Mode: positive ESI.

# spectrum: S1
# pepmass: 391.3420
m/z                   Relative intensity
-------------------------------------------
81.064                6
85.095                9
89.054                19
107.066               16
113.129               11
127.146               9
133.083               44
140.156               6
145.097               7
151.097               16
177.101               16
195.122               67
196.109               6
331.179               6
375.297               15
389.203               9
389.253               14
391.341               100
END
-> Likely formula C22H46O5 ([M+H]+, ion C22H47O5+). Elutes at 305 s.

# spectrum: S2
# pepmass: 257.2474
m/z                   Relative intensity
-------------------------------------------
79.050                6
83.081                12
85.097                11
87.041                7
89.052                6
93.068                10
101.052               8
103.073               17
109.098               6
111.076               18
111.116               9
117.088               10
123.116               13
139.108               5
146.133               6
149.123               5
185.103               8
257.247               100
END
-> The ion is C16H33O2+. Elutes at 327 s.

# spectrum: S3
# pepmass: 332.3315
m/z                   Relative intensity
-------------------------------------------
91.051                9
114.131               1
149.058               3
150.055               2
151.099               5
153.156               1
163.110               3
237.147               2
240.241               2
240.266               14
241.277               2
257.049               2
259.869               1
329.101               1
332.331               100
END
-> [M]+ of C23H42N: Benzyl-dimethyl-tetradecylammonium, CCCCCCCCCCCCCC[N+](C)(C)Cc1ccccc1, or an isomer much like it. Elutes at 308 s.

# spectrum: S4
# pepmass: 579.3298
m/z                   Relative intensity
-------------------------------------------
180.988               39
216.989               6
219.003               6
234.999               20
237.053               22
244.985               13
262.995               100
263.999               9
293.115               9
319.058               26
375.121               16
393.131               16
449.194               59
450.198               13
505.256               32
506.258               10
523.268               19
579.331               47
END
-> Best ion formula, uncertain: C28H52O10P+. Estimated probability 0.67. Elutes at 319 s.
Fragment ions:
  180.988 = C4H6O6P+
  216.989 = C7H6O6P+
  219.003 = C7H8O6P+
  244.985 = C8H6O7P+
  393.131 = C16H26O9P+
  449.194 = C20H34O9P+
  505.256 = C24H42O9P+ (C4H10O lost)
  523.268 = C24H44O10P+ (C4H8 lost)
  579.331 = C28H52O10P+ (precursor)

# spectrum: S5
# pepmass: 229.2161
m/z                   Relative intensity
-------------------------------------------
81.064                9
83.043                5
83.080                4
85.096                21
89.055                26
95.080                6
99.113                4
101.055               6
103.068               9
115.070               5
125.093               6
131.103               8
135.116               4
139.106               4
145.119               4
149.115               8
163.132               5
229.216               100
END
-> The ion is C14H29O2+. This scan alone may not settle the call. Elutes at 305 s.

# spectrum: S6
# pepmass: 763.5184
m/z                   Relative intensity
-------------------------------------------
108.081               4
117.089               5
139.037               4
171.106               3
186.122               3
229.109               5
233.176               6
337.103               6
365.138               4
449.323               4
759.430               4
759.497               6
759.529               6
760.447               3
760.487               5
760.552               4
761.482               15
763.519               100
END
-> Best ion formula, uncertain: C42H77NaO8P+. Another ion of the same compound would help confirm this. Elutes at 324 s.

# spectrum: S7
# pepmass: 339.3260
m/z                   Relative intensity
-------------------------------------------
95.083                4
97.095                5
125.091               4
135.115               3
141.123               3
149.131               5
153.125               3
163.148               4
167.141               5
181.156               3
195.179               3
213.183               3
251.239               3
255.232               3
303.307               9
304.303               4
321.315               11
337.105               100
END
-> The ion is C22H43O2+. This scan alone may not settle the call. Much of the strong signal is not assigned to this ion. Elutes at 326 s.

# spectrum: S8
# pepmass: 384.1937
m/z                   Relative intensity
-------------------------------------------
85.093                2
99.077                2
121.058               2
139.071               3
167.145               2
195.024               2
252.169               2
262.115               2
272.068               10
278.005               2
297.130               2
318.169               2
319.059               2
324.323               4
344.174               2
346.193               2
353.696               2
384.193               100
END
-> Best ion formula, uncertain: C24H27NNaO2+. This scan alone may not settle the call. Elutes at 315 s.

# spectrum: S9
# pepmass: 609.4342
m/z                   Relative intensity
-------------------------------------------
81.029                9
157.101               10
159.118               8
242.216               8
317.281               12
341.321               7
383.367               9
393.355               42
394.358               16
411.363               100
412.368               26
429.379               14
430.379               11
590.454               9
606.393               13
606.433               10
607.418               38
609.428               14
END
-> Best ion formula, uncertain: C35H61O8+. Elutes at 323 s.

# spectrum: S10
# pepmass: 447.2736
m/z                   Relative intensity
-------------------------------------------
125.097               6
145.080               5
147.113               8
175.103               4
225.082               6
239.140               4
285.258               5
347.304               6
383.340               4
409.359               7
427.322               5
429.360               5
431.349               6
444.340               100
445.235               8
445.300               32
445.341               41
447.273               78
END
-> Best ion formula, uncertain: C26H39O6+. This spectrum alone may not be enough to confirm it. Much of the strong signal is not assigned to this ion. Elutes at 307 s.

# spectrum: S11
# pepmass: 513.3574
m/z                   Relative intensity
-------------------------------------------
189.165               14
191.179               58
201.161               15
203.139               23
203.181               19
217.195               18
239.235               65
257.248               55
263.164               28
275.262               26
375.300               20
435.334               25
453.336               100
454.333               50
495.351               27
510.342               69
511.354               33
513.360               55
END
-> Losses from the precursor: C2H4O2 to 453.336. Elutes at 327 s.

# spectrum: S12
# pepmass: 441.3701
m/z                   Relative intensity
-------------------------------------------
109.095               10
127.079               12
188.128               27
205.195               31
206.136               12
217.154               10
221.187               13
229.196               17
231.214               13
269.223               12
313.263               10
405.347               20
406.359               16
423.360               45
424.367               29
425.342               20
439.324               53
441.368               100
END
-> Best ion formula, uncertain: C30H49O2+. Elutes at 329 s.

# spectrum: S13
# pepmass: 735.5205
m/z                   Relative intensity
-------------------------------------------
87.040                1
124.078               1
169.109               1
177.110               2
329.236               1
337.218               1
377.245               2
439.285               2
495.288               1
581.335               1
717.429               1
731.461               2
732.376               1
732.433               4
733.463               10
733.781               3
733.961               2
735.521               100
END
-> Best ion formula, uncertain: C37H76NaO12+. Another ion of the same compound would help confirm this. Elutes at 308 s.

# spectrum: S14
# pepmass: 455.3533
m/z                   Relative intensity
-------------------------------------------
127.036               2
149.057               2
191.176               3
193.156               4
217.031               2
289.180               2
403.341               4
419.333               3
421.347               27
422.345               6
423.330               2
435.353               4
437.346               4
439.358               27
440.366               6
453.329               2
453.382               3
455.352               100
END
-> Best ion formula, uncertain: C30H47O3+. This scan alone may not settle the call. Elutes at 318 s.

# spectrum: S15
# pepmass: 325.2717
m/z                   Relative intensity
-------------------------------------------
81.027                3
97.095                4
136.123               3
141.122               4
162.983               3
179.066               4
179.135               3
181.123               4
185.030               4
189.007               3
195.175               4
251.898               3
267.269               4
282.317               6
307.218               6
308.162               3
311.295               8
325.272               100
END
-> Best ion formula, uncertain: C20H37O3+. This scan alone may not settle the call. Elutes at 322 s.

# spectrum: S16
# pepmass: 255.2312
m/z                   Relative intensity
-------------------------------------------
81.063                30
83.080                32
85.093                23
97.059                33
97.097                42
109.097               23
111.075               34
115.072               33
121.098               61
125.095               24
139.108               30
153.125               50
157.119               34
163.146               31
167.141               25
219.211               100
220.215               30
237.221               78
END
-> The ion is C16H31O2+. This scan alone may not settle the call. Much of the strong signal is not assigned to this ion. Elutes at 313 s.

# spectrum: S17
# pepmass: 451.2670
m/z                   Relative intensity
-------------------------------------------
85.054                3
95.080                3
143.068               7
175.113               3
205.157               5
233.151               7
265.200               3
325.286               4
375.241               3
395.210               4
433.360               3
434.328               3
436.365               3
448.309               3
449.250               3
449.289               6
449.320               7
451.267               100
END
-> Best ion formula, uncertain: C23H40NaO7+. Another ion of the same compound would help confirm this. Elutes at 309 s.

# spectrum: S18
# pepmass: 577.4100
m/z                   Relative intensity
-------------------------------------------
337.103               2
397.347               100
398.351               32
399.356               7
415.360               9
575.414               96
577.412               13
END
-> Best ion formula, uncertain: C34H57O7+. This scan alone may not settle the call. Elutes at 307 s.

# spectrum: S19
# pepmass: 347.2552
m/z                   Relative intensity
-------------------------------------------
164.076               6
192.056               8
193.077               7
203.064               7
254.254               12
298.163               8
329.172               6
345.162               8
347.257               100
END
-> Best ion formula, uncertain: C20H36NaO3+. Another ion of the same compound would help confirm this. Elutes at 323 s.

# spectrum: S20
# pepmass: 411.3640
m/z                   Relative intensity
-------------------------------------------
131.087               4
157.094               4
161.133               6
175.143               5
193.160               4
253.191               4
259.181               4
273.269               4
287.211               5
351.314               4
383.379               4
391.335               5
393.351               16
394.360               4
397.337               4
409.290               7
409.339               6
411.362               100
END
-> Best ion formula, uncertain: C29H47O+. This scan alone may not settle the call. Elutes at 316 s.

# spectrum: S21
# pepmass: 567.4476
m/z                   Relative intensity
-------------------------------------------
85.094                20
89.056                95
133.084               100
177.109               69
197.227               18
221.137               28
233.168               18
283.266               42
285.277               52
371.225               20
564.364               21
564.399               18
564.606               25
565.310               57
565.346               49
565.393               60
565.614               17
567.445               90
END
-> Best ion formula, uncertain: C30H63O9+. Elutes at 317 s.

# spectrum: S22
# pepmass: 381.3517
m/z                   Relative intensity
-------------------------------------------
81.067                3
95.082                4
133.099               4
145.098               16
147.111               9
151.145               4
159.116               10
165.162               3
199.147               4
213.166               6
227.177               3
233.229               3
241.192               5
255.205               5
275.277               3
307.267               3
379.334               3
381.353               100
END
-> Best ion formula, uncertain: C28H45+. Elutes at 304 s.

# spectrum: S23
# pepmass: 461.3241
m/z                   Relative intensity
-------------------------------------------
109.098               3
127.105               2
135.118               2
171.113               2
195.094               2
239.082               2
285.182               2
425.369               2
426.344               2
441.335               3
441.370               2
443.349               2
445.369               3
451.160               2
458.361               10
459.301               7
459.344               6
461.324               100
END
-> Best ion formula, uncertain: C28H45O5+. This scan alone may not settle the call. Elutes at 316 s.

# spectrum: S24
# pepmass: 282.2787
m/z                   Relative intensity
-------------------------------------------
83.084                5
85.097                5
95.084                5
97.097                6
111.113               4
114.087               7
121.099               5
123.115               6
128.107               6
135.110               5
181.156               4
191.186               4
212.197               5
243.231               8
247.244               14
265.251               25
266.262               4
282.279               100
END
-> The ion is C18H36NO+. Elutes at 314 s.

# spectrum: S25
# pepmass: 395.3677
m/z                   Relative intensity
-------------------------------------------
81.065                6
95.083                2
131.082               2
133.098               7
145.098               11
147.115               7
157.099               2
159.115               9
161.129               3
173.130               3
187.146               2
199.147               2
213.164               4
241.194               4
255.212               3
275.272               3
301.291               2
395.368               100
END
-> Best ion formula, uncertain: C29H47+. Likely class: Steroids and steroid derivatives. Estimated probability 0.88. Elutes at 313 s.
Fragment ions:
  145.098 = C11H13+
  147.115 = C11H15+
  157.099 = C12H13+
  159.115 = C12H15+
  173.130 = C13H17+
  187.146 = C14H19+
  199.147 = C15H19+
  213.164 = C16H21+
  241.194 = C18H25+
  275.272 = C20H35+
  395.368 = C29H47+ (precursor)
Candidates, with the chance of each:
  0.19 Ikshusterol, CCC(CCC(C)C1CCC2C3C(O)C=C4CC(O)CCC4(C)C3CCC12C)C(C)C as [M+H-2H2O]+
  0.04 Stigmast-4-ene-3,6-diol, CCC(CCC(C)C1CCC2C3CC(O)C4=CC(O)CCC4(C)C3CCC12C)C(C)C as [M+H-2H2O]+
  0.04 CCC(CCC(C)C1CCC2C3C=CC4=CC=CCC4(C)C3CCC12C)C(C)C as [M+H]+
  0.73 not listed

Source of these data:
Sample origin: Homo sapiens
Mass spectrometer: maXis
Study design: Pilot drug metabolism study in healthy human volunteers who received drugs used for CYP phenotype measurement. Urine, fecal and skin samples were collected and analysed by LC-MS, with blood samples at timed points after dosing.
Sample metadata: clinical group: healthy; material: skin
Project: DrugMetabolism
